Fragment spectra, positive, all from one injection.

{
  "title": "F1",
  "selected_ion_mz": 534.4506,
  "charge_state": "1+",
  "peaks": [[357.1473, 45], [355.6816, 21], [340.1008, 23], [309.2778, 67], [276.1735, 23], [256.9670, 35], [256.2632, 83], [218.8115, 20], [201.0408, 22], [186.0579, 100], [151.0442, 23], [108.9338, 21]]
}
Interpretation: Tentative composition C33H60NO4+. A better scan would help confirm this. Eluted at 1561 s.

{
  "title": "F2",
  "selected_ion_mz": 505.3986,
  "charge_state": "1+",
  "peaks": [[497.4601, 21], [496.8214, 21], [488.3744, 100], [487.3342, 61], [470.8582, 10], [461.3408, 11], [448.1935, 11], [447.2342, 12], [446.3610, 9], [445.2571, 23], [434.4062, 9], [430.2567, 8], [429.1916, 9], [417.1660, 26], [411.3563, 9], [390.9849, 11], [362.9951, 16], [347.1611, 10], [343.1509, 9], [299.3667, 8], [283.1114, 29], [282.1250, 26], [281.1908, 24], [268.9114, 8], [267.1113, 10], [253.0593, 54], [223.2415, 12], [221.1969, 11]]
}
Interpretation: Neutral losses: NH3 to 488.3744. Tentative composition C30H53N2O4+. Eluted at 1564 s.

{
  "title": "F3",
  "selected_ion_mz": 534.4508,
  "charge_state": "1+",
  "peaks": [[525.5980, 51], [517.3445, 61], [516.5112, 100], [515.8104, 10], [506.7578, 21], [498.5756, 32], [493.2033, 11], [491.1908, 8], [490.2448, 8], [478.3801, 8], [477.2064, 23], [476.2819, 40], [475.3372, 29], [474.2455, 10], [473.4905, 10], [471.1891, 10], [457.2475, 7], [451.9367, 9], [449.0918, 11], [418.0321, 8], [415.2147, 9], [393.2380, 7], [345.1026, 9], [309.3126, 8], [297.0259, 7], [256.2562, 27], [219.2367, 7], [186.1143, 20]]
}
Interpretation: Tentative composition C33H60NO4+. A better scan would help confirm this. Eluted at 1525 s.

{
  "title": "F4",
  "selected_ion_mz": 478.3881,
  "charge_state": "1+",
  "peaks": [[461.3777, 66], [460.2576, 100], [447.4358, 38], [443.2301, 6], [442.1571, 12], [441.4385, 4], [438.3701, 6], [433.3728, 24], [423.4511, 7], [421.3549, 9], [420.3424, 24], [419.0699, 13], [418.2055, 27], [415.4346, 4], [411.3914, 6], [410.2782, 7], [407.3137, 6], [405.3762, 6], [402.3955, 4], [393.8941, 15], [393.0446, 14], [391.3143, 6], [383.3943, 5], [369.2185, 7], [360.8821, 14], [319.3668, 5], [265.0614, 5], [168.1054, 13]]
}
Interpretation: Tentative composition C29H52NO4+. A better scan would help confirm this. Some main peaks are unassigned, so the spectrum may be mixed. Eluted at 1527 s.

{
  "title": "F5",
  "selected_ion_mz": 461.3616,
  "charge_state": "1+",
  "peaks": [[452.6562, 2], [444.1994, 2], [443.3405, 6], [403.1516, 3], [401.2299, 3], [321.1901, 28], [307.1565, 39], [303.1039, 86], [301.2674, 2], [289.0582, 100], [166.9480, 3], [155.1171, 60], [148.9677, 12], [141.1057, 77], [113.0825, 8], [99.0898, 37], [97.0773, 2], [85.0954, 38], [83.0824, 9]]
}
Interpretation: The ion is C29H49O4+. A better scan would help confirm this. Some main peaks are unassigned, so the spectrum may be mixed. Eluted at 1523 s.

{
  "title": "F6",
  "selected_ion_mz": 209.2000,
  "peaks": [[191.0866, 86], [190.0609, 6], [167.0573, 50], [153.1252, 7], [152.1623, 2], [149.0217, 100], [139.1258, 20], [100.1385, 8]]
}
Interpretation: The ion is C13H25N2+. A better scan would help confirm this. Some main peaks are unassigned, so the spectrum may be mixed. Eluted at 1574 s.

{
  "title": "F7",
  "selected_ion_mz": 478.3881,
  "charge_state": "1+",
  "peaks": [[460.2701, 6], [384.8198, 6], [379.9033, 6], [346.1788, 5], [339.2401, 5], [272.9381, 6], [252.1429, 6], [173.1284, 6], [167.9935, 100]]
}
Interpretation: Tentative composition C29H52NO4+. A better scan would help confirm this. Eluted at 1525 s.

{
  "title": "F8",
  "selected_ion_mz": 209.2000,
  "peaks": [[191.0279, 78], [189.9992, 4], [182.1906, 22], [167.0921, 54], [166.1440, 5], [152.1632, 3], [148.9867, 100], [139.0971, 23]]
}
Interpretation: Neutral losses: HCN to 182.1906. Tentative composition C13H25N2+. A better scan would help confirm this. Some main peaks are unassigned, so the spectrum may be mixed. Eluted at 1515 s.

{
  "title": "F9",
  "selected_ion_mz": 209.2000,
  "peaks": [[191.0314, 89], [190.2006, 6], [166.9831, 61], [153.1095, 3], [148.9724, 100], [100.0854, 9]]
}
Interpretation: Tentative composition C13H25N2+. A better scan would help confirm this. Some main peaks are unassigned, so the spectrum may be mixed. Eluted at 1524 s.

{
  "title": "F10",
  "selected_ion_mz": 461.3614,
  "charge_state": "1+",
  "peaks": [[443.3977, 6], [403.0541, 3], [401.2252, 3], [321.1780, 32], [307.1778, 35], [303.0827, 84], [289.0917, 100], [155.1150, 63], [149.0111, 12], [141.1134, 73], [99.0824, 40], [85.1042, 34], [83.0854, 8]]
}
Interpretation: Tentative composition C29H49O4+. This ion alone may not settle the call. Some main peaks are unassigned, so the spectrum may be mixed. Eluted at 1576 s.

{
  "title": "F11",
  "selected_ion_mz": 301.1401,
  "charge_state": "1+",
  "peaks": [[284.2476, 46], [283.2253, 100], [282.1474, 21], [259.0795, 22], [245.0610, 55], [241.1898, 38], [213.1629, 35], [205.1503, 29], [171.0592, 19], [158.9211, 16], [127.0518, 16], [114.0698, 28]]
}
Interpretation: Tentative composition C16H22NaO4+. A better scan would help confirm this. Eluted at 1513 s.

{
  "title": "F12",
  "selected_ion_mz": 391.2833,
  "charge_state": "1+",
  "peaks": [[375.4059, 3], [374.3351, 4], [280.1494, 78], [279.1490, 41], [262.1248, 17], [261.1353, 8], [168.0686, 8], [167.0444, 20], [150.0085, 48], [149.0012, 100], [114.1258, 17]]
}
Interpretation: Tentative composition C24H39O4+. A better scan would help confirm this. Some main peaks are unassigned, so the spectrum may be mixed. Eluted at 1522 s.

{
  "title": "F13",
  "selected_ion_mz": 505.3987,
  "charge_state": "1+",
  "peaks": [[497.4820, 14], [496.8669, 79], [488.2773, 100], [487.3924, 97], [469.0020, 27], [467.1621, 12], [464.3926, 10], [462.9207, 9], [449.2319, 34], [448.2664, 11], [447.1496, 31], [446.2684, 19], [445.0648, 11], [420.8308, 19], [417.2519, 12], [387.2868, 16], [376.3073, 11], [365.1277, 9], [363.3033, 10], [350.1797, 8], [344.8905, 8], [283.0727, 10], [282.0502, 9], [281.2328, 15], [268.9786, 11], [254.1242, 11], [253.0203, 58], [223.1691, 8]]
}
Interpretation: Tentative composition C30H53N2O4+. A better scan would help confirm this. Eluted at 1554 s.

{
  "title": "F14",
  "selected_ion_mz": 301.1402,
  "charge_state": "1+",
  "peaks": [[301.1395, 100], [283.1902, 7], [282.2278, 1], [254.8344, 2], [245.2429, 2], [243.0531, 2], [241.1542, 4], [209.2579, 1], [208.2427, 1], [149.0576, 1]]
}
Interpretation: Tentative composition C16H22NaO4+. A better scan would help confirm this. Eluted at 1529 s.

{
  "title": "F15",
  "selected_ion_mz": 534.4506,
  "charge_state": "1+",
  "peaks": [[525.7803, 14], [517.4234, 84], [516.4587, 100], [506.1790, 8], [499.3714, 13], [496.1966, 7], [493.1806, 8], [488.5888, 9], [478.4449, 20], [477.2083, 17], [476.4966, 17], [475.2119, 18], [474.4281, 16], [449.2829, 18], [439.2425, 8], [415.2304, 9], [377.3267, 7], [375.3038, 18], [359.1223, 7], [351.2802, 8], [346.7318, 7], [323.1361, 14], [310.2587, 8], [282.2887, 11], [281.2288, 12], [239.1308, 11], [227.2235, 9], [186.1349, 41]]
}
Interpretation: Neutral losses: NH3 to 517.4234. Tentative composition C33H60NO4+. Eluted at 1562 s.

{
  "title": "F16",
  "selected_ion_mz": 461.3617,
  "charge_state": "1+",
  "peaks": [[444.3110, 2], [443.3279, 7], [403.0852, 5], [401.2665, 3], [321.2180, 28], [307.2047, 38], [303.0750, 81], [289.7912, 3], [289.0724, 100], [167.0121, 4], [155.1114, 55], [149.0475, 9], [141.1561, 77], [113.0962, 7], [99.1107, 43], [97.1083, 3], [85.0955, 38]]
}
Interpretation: The ion is C29H49O4+. A better scan would help confirm this. Some main peaks are unassigned, so the spectrum may be mixed. Eluted at 1536 s.

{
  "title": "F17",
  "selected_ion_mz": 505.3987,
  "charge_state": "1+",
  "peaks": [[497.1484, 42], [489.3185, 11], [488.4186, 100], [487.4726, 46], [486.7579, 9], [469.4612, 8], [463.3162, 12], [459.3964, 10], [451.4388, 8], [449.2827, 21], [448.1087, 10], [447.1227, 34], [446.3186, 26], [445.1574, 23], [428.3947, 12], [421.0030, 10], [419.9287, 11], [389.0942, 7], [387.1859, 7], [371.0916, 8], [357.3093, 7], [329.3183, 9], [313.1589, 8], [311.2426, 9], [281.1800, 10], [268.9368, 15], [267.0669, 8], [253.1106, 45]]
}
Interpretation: Tentative composition C30H53N2O4+. Eluted at 1520 s.

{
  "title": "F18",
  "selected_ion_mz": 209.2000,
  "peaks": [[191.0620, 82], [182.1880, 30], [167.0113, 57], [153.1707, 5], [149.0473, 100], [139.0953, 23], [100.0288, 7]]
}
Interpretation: The ion is C13H25N2+. A better scan would help confirm this. Some main peaks are unassigned, so the spectrum may be mixed. Eluted at 1546 s.

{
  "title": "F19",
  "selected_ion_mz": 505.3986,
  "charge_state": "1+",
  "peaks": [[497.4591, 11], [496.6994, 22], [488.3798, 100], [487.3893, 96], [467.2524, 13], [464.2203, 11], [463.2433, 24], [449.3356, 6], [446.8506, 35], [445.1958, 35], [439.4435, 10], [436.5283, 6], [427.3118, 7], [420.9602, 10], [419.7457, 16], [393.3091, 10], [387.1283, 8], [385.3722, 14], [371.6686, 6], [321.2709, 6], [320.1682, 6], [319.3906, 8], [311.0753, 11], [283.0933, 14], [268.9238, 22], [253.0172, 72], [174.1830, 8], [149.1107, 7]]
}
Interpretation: Neutral losses: H2O to 487.3893. Tentative composition C30H53N2O4+. Eluted at 1531 s.

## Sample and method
Organism or sample type: Homo sapiens
MS platform: LTQ Velos ETD
Material: cerebrospinal fluid
Clinical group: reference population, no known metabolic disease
Method: LC-MS/MS lipidomics, positive mode
Data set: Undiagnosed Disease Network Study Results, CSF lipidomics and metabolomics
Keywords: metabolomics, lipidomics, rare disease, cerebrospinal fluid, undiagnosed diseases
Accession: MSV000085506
